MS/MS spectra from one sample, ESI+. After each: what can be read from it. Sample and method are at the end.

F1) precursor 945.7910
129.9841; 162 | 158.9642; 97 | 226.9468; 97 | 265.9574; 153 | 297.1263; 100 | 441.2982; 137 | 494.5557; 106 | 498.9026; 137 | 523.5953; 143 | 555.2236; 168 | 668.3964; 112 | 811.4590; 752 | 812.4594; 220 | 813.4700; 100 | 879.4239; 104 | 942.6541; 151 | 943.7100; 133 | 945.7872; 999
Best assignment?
Tentative composition C60H106NaO6+. This ion alone may not settle the call. Much of the strong signal is not assigned to this ion. tR 714 s.

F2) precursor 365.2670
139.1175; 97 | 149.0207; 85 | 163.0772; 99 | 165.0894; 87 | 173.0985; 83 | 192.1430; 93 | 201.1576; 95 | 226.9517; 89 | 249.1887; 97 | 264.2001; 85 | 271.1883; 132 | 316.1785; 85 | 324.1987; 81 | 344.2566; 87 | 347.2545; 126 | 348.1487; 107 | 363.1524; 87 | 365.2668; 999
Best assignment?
Tentative composition C22H37O4+. A better scan would help confirm this. tR 450 s.

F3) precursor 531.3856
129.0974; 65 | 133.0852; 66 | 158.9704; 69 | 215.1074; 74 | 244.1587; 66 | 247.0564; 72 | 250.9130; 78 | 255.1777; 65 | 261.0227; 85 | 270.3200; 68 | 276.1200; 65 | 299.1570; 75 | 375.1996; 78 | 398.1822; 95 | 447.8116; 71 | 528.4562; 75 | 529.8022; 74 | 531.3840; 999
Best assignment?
Tentative composition C27H56NaO8+. This ion alone may not settle the call. tR 393 s.

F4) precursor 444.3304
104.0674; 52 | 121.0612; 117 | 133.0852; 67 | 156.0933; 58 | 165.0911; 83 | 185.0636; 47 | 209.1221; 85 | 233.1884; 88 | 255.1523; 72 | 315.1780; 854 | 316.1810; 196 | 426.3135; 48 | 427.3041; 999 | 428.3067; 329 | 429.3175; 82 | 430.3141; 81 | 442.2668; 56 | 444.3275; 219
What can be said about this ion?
Likely CC(C)(C)CC(C)(C)c1ccc(OCCOCCOCCOCCOCCO)cc1 (C24H42O6, [M+NH4]+). tR 327 s.
Candidates for C24H42O6 [M+NH4]+, with the chance of each: CC(C)(C)CC(C)(C)c1ccc(OCCOCCOCCOCCOCCO)cc1 (71%) | CCCCCC(C)(C)c1ccc(OCCOCCOCCOCCOCCO)cc1 (5%) | none of these (24%)
Annotated peaks: 444.3275: C24H46NO6+ (precursor) | 427.3041: C24H43O6+ | 315.1780: C16H27O6+ | 233.1884: C16H25O+ | 165.0911: C10H13O2+

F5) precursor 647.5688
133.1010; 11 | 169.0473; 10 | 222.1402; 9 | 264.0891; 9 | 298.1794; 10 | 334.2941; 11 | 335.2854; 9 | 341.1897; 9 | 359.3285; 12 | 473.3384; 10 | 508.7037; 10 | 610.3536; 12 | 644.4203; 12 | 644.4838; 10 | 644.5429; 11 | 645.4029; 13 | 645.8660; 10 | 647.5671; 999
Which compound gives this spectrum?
Tentative composition C38H76N2NaO4+. This ion alone may not settle the call. tR 569 s.

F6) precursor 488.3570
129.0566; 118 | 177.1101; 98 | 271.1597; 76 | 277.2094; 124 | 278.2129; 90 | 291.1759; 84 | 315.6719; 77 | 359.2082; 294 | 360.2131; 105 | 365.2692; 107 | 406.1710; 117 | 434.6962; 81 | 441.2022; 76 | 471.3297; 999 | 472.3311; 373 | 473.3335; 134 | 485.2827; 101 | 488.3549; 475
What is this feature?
Ion formula C26H50NO7+; adduct and structure open. A better scan would help confirm this. tR 324 s.
Annotated peaks: 488.3549: C26H50NO7+ (precursor) | 471.3297: C26H47O7+ | 359.2082: C18H31O7+

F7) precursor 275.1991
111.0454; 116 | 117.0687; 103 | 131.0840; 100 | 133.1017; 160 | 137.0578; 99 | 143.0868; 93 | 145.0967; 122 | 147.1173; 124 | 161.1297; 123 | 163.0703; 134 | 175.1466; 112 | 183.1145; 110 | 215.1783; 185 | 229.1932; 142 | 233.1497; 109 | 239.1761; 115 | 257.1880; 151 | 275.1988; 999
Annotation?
Tentative composition C18H27O2+. tR 291 s.
Annotated peaks: 275.1988: C18H27O2+ (precursor) | 257.1880: C18H25O+ | 229.1932: C17H25+ | 215.1783: C16H23+ | 175.1466: C13H19+ | 147.1173: C11H15+ | 143.0868: C11H11+ | 137.0578: C8H9O2+ | 133.1017: C10H13+ | 131.0840: C10H11+ | 117.0687: C9H9+ | 111.0454: C6H7O2+

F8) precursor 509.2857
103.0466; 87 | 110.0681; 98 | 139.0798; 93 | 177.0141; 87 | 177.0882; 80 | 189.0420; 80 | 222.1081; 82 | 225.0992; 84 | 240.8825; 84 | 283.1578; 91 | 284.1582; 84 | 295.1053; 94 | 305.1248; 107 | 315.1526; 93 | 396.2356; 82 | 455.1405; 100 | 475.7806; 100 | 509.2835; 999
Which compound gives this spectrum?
Tentative composition C26H46KO7+. This ion alone may not settle the call. tR 327 s.

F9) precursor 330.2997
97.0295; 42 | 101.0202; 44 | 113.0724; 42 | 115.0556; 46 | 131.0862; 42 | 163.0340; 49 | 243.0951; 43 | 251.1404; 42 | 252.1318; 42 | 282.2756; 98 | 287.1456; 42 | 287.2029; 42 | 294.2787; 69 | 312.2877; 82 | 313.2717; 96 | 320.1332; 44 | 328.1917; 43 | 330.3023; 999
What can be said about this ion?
Tentative composition C19H40NO3+. tR 262 s.

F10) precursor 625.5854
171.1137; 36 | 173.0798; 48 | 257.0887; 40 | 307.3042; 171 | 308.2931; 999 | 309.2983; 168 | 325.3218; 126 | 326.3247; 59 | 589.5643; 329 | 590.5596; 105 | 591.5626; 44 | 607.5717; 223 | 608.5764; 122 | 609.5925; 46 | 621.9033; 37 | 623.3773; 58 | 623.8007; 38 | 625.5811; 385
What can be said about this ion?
Tentative composition C38H77N2O4+. A better scan would help confirm this. tR 571 s.
Candidates for C38H76N2O4 [M+H]+, with the chance of each: CCCCCCCCCCCCCCCCC(O)C(=O)NCCNC(=O)C(O)CCCCCCCCCCCCCCCC (9%) | CCCCCCC(O)CCCCCCCCCCC(=O)NCCNC(=O)CCCCCCCCCCC(O)CCCCCC (5%) | O=C(CCCCCCCCCCCCCCCCCO)NCCNC(=O)CCCCCCCCCCCCCCCCCO (5%) | none of these (81%)
Annotated peaks: 625.5811: C38H77N2O4+ (precursor) | 607.5717: C38H75N2O3+ | 589.5643: C38H73N2O2+ | 325.3218: C20H41N2O+ | 308.2931: C20H38NO+ | 173.0798: C8H13O4+

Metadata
Sample origin: Cyanobacteria
MS platform: maXis
Preparation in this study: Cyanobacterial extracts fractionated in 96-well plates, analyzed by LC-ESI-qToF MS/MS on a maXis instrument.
Method: LC-ESI-qToF MS/MS, maXis
Dataset: Cyanobacteria
MassIVE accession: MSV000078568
